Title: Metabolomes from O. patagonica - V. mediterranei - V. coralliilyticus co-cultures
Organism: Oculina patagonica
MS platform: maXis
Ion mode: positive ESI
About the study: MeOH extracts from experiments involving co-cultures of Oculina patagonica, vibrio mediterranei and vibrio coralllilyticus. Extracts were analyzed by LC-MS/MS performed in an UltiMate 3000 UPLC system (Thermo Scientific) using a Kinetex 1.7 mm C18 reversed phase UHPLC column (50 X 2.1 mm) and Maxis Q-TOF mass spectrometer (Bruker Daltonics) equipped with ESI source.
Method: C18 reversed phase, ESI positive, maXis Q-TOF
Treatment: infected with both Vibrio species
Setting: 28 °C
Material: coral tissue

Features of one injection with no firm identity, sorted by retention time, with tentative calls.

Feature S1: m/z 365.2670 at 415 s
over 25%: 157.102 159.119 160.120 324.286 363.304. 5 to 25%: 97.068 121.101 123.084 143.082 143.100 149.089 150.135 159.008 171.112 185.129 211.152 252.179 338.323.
Ion formula probably C22H37O4+. Much of the strong signal is not assigned to this ion.

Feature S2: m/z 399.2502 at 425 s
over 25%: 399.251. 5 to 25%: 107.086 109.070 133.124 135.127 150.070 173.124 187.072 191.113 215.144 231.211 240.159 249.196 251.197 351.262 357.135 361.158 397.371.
Ion formula probably C23H36NaO4+. A better scan would help confirm this.

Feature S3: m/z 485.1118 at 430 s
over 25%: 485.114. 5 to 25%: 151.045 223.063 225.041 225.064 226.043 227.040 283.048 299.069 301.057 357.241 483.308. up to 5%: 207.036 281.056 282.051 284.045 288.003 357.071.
Ion formula probably C23H21F3N2NaO3S+. Another ion of the same compound would help confirm this. Confidence 0.73.
Fragment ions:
- 485.114: C23H21F3N2NaO3S+ (precursor)
- 226.043: C12H7F2NNa+
- 151.045: C3H7F3N2Na+

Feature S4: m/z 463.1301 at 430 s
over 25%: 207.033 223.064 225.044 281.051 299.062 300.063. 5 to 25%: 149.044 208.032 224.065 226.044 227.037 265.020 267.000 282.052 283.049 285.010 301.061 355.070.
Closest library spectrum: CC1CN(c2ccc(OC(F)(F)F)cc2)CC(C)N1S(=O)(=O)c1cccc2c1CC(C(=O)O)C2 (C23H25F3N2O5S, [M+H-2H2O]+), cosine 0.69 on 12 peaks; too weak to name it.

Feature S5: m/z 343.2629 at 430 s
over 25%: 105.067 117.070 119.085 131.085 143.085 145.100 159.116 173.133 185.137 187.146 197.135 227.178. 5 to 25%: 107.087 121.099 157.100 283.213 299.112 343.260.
Ion formula probably C23H35O2+.

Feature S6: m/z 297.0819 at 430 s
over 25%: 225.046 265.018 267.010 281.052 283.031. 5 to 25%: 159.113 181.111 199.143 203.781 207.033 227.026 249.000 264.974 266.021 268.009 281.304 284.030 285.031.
Likely siloxane background ion. A better scan would help confirm this. Confidence 0.93.

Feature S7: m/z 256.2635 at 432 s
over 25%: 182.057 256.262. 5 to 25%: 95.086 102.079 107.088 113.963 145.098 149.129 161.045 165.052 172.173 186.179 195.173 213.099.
Ion formula probably C16H34NO+. A better scan would help confirm this. Much of the strong signal is not assigned to this ion.

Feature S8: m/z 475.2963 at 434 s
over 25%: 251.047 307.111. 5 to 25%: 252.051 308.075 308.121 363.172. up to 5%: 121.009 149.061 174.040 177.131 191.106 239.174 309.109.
C28H44O4P+; most likely C28H43O4P as [M+H]+. No structure assigned. Likely class: Organic phosphoric acids and derivatives. A better scan would help confirm this. Confidence 0.84.
Fragment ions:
- 363.172: C20H28O4P+
- 307.111: C16H20O4P+
- 251.047: C12H12O4P+
Structure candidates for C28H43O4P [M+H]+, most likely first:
- bis(2,4-ditert-butylphenyl) hydrogen phosphate, CC(C)(C)c1ccc(OP(=O)(O)Oc2ccc(C(C)(C)C)cc2C(C)(C)C)c(C(C)(C)C)c1 30%
- bis(2,6-ditert-butylphenyl) hydrogen phosphate, CC(C)(C)c1cccc(C(C)(C)C)c1OP(=O)(O)Oc1c(C(C)(C)C)cccc1C(C)(C)C 6%
- CC(C)(C)CC(C)(C)c1ccc(OP(=O)(O)Oc2ccc(C(C)(C)CC(C)(C)C)cc2)cc1 3%
- bis(3,5-ditert-butylphenyl) hydrogen phosphate, CC(C)(C)c1cc(OP(=O)(O)Oc2cc(C(C)(C)C)cc(C(C)(C)C)c2)cc(C(C)(C)C)c1 3%
- something else 58%
